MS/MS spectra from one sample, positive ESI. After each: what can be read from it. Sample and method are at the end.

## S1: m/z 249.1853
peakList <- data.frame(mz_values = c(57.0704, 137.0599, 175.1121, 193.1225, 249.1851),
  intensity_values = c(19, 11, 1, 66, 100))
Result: Neutral losses: C4H8 to 193.1225. Assigned ions: 193.1225 C12H17O2+, 57.0704 C4H9+. [M+H]+ of C16H24O2, probably 3',5'-Bis(tert-butyl)-4'-hydroxyacetophenone, CC(=O)c1cc(C(C)(C)C)c(O)c(C(C)(C)C)c1. Estimated probability 0.76. Elutes at 5.2 min.
Structure candidates for C16H24O2 [M+H]+, most likely first: 3',5'-Bis(tert-butyl)-4'-hydroxyacetophenone, CC(=O)c1cc(C(C)(C)C)c(O)c(C(C)(C)C)c1, p=76%; 1-(3,5-ditert-butyl-2-hydroxyphenyl)ethanone, CC(=O)c1cc(C(C)(C)C)cc(C(C)(C)C)c1O, p=3%; 7-tert-butyl-2,2,8-trimethyl-3,4-dihydrochromen-6-ol, Cc1c2c(cc(O)c1C(C)(C)C)CCC(C)(C)O2, p=3%; something else, p=18%

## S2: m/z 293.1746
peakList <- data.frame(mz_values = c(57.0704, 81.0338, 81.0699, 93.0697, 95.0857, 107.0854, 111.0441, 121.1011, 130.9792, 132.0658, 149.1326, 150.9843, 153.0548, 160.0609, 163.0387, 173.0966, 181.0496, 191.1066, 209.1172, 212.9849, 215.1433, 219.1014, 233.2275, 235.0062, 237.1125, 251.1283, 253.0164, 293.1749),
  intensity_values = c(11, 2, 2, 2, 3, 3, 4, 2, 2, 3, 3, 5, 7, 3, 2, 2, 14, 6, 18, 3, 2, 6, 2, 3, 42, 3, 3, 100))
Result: Neutral losses: C4H8 to 237.1125. Ion C17H25O4+, likely [M+H]+ of C17H24O4; structure open. This scan alone may not settle the call. Estimated probability 0.77. Elutes at 5.3 min.

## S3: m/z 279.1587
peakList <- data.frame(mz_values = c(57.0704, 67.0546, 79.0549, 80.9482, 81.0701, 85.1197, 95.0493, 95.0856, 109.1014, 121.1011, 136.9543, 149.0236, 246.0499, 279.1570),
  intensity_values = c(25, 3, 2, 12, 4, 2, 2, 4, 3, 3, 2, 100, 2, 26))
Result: Main product ions: 149.0236 C8H5O3+, 57.0704 C4H9+. [M+H]+ of C16H22O4; a weak lead is Dibutyl phthalate, CCCCOC(=O)c1ccccc1C(=O)OCCCC or something close to it. Estimated probability 0.65. Elutes at 5.4 min.
Structure candidates for C16H22O4 [M+H]+, most likely first: Dibutyl phthalate, CCCCOC(=O)c1ccccc1C(=O)OCCCC, p=65%; Diisobutyl phthalate, CC(C)COC(=O)c1ccccc1C(=O)OCC(C)C, p=8%; something else, p=27%

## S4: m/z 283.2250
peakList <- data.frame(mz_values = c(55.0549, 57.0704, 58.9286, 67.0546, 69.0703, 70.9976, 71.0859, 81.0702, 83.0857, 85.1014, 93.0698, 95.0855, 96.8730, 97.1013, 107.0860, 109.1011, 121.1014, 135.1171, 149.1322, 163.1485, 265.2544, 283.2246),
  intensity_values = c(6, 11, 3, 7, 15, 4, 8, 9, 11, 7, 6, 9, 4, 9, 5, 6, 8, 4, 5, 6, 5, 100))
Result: By mass alone: 97.1013 C7H13+, 95.0855 C7H11+, 85.1014 C6H13+, 83.0857 C6H11+, 81.0702 C6H9+, 71.0859 C5H11+, 69.0703 C5H9+, 57.0704 C4H9+. Candidate ion formulas, none certain: C15H32NaO3+ (score 0.08, explains 88%). Elutes at 5.5 min.

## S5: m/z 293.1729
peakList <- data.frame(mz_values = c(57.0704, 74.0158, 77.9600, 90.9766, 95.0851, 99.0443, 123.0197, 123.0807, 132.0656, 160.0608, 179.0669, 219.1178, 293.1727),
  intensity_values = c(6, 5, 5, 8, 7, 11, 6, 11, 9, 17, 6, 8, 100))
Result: Best ion formula, uncertain: C15H26NaO4+. This scan alone may not settle the call. Elutes at 5.6 min.

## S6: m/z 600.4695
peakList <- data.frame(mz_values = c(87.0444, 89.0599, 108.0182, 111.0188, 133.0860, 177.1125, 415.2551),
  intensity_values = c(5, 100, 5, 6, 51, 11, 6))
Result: Fragment formulas: 133.0860 C6H13O3+, 89.0599 C4H9O2+. [M+NH4]+ of C30H62O10; probably Polidocanol, CCCCCCCCCCCCOCCOCCOCCOCCOCCOCCOCCOCCOCCO or a near isomer. Estimated probability 0.87. Elutes at 5.6 min.
Structure candidates for C30H62O10 [M+NH4]+, most likely first: Polidocanol, CCCCCCCCCCCCOCCOCCOCCOCCOCCOCCOCCOCCOCCO, p=87%; something else, p=13%

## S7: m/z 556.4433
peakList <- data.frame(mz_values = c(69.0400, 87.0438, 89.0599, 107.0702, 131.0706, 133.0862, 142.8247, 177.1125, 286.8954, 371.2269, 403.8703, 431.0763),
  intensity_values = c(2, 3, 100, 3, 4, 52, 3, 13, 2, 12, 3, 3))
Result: Peaks explained: 177.1125 C8H17O4+, 133.0862 C6H13O3+, 89.0599 C4H9O2+. [M+NH4]+ of C28H58O9; probably Octaethylene glycol monododecyl ether, CCCCCCCCCCCCOCCOCCOCCOCCOCCOCCOCCOCCO or a near isomer. Estimated probability 0.74. Elutes at 5.6 min.
Structure candidates for C28H58O9 [M+NH4]+, most likely first: Octaethylene glycol monododecyl ether, CCCCCCCCCCCCOCCOCCOCCOCCOCCOCCOCCOCCO, p=74%; something else, p=26%

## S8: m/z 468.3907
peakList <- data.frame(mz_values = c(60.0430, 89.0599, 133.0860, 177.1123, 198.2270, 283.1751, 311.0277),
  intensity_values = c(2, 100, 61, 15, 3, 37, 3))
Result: Ion C24H54NO7+, likely [M+NH4]+ of C24H50O7; structure open. Estimated probability 0.89. Elutes at 5.7 min.
Structure candidates for C24H50O7 [M+NH4]+, most likely first: Hexaethylene glycol monododecyl ether, CCCCCCCCCCCCOCCOCCOCCOCCOCCOCCO, p=15%; CCCCCCCCCCC(C)OCCOCCOCCOCCOCCOCCO (in silico), p=5%; CCCCCCCC(CCCC)OCCOCCOCCOCCOCCOCCO, p=4%; something else, p=76%

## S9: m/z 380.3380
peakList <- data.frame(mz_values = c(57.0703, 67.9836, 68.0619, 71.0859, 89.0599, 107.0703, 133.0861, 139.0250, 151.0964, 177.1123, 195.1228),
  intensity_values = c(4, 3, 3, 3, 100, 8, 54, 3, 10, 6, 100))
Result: Main product ions: 195.1228 C8H19O5+, 151.0964 C6H15O4+, 107.0703 C4H11O3+. [M+NH4]+ of C20H42O5; a weak lead is 3,6,9,12-Tetraoxatetracosan-1-ol, CCCCCCCCCCCCOCCOCCOCCOCCO or something close to it. Estimated probability 0.69. Elutes at 5.7 min.
Structure candidates for C20H42O5 [M+NH4]+, most likely first: 3,6,9,12-Tetraoxatetracosan-1-ol, CCCCCCCCCCCCOCCOCCOCCOCCO, p=69%; 2-[2-[2-(2-dodecan-2-yloxyethoxy)ethoxy]ethoxy]ethanol, CCCCCCCCCCC(C)OCCOCCOCCOCCO, p=9%; 2-[2-[2-(2-dodecan-3-yloxyethoxy)ethoxy]ethoxy]ethanol, CCCCCCCCCC(CC)OCCOCCOCCOCCO, p=6%; something else, p=16%

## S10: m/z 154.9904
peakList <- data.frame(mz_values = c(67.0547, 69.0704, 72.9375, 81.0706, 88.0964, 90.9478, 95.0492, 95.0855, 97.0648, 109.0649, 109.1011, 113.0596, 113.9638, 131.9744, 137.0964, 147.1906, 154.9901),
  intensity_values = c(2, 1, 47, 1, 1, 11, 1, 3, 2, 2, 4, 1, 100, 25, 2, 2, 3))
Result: Likely inorganic or metal-containing ion. Estimated probability 0.80. Elutes at 5.7 min.

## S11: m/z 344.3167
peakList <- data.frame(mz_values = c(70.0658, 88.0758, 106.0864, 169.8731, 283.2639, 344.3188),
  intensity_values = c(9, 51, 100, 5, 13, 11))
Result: Peaks explained: 283.2639 C18H35O2+, 106.0864 C4H12NO2+, 88.0758 C4H10NO+. [M+H]+ of C20H41NO3; probably N,N-bis(2-hydroxyethyl)hexadecanamide, CCCCCCCCCCCCCCCC(=O)N(CCO)CCO or a near isomer. Estimated probability 0.75. Elutes at 5.8 min.
Structure candidates for C20H41NO3 [M+H]+, most likely first: N,N-bis(2-hydroxyethyl)hexadecanamide, CCCCCCCCCCCCCCCC(=O)N(CCO)CCO, p=75%; something else, p=25%

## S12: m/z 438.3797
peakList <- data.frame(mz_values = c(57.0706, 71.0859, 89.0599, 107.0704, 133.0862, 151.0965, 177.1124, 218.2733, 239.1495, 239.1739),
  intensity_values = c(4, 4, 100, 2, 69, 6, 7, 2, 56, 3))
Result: Fragment formulas: 239.1495 C10H23O6+, 151.0965 C6H15O4+. Ion C23H52NO6+, likely [M+NH4]+ of C23H48O6; structure open. Estimated probability 0.89. Elutes at 6.0 min.
Structure candidates for C23H48O6 [M+NH4]+, most likely first: 2-[2-[2-[2-(2-tridecoxyethoxy)ethoxy]ethoxy]ethoxy]ethanol, CCCCCCCCCCCCCOCCOCCOCCOCCOCCO, p=20%; CCCCCCCCCCCC(C)OCCOCCOCCOCCOCCO (in silico), p=11%; something else, p=69%

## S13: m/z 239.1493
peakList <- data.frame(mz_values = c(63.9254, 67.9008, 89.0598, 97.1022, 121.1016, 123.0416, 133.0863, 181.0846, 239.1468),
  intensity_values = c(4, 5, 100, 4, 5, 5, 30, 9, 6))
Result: Main product ions: 133.0863 C6H13O3+, 89.0598 C4H9O2+. [M+H]+ of C10H22O6, probably pentaethylene glycol, OCCOCCOCCOCCOCCO. Estimated probability 0.86. Elutes at 6.0 min.
Structure candidates for C10H22O6 [M+H]+, most likely first: pentaethylene glycol, OCCOCCOCCOCCOCCO, p=86%; something else, p=14%

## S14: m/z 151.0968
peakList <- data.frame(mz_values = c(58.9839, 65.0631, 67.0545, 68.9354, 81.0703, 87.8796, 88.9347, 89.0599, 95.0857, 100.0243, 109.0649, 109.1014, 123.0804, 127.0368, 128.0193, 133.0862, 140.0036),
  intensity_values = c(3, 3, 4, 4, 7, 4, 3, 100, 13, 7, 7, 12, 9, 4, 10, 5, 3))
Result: Main product ions: 133.0862 C6H13O3+, 89.0599 C4H9O2+. [M+H]+ of C6H14O4, probably Triethylene glycol, OCCOCCOCCO. Estimated probability 0.75. Elutes at 6.0 min.
Structure candidates for C6H14O4 [M+H]+, most likely first: Triethylene glycol, OCCOCCOCCO, p=75%; something else, p=25%

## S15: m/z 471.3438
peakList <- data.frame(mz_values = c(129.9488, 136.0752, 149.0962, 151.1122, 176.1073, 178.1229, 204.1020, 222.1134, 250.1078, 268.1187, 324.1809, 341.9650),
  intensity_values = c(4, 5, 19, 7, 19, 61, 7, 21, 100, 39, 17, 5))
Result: Candidate ion formulas, none certain: C25H47N2O6+ (score 0.66, explains 68%). If C25H47N2O6+: fragments: 250.1078 C13H16NO4+, 222.1134 C12H16NO3+, 178.1229 C11H16NO+, 176.1073 C11H14NO+, 151.1122 C10H15O+, 149.0962 C10H13O+. Elutes at 6.1 min.

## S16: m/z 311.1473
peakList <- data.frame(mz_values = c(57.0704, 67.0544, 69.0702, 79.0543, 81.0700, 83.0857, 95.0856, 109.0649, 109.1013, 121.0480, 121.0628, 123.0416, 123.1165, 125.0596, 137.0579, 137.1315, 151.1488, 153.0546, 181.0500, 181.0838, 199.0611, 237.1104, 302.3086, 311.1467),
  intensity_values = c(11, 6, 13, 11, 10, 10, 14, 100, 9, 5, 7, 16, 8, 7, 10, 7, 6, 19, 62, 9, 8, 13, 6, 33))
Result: Best ion formula, uncertain: C14H24NaO6+. The call may need more than this one scan. Estimated probability 0.70. Elutes at 6.2 min.

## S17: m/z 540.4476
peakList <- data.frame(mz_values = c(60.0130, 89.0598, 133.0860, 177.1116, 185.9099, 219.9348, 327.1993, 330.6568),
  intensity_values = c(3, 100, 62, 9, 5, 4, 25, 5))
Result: [M+NH4]+ of C28H58O8; a weak lead is CCCCCCCCCCCCCCOCCOCCOCCOCCOCCOCCOCCO or something close to it. Likely class: Organooxygen compounds. Estimated probability 0.60. Elutes at 6.3 min.
Structure candidates for C28H58O8 [M+NH4]+, most likely first: CCCCCCCCCCCCCCOCCOCCOCCOCCOCCOCCOCCO, p=60%; something else, p=40%

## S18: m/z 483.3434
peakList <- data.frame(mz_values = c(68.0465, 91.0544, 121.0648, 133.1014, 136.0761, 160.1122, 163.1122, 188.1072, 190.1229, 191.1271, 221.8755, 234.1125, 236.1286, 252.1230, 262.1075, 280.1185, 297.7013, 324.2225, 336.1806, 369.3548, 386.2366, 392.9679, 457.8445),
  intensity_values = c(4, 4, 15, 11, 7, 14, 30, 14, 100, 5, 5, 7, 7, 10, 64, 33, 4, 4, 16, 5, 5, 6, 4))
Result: By mass alone: 163.1122 C11H15O+, 160.1122 C11H14N+, 136.0761 C8H10NO+, 133.1014 C10H13+, 121.0648 C8H9O+. Candidate ion formulas, none certain: C26H47N2O6+ (score 0.42, explains 66%). Elutes at 6.3 min.

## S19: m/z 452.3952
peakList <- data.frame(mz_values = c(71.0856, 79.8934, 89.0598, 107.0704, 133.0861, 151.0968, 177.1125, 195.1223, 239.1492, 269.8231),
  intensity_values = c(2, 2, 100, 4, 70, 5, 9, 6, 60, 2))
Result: Fragments: 239.1492 C10H23O6+, 195.1223 C8H19O5+, 151.0968 C6H15O4+. [M+NH4]+ of C24H50O6; probably CCCCCCCCCCCCCCOCCOCCOCCOCCOCCO or a near isomer. Likely class: Organooxygen compounds. Estimated probability 0.75. Elutes at 6.3 min.
Structure candidates for C24H50O6 [M+NH4]+, most likely first: CCCCCCCCCCCCCCOCCOCCOCCOCCOCCO, p=75%; something else, p=25%

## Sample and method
Sample origin: Homo sapiens
Instrument: Q Exactive
Material: plasma
Clinical group: osteoarthritis
Data set: 05122022 Osteoarthritis plasma
Tags: plasma, arthritis
MassIVE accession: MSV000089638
